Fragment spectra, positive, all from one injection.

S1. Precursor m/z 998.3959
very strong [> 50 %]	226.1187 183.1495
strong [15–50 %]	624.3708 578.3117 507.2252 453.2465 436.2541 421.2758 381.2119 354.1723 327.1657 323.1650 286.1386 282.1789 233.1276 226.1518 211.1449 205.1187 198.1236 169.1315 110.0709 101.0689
Small ions: 110.0709 C5H8N3+. Observed at 5.3 min.

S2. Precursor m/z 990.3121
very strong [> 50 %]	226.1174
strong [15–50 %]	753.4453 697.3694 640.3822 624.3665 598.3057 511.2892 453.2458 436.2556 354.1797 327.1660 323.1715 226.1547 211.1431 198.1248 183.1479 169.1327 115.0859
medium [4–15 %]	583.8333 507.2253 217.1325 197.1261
Small ions: 115.0859 C5H11N2O+. Observed at 5.1 min.

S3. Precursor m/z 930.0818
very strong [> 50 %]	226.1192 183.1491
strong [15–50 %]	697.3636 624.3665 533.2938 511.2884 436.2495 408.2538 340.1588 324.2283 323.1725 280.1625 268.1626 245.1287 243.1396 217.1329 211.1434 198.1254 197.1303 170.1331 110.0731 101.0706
Small ions: 101.0706 C4H9N2O+. Observed at 5.1 min.

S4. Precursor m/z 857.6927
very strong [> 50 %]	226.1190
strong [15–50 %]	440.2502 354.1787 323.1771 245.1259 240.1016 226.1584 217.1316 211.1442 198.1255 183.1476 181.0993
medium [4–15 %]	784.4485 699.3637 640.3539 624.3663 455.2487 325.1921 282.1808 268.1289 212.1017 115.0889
No annotation. Observed at 5.2 min.

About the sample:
Sample origin: Homo sapiens
MS platform: maXis
Material: breast milk
Clinical group: healthy
Extract: methanol-water (4:1)
Method: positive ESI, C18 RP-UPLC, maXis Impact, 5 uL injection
Keywords: breast milk, GNPS, SEED CMI
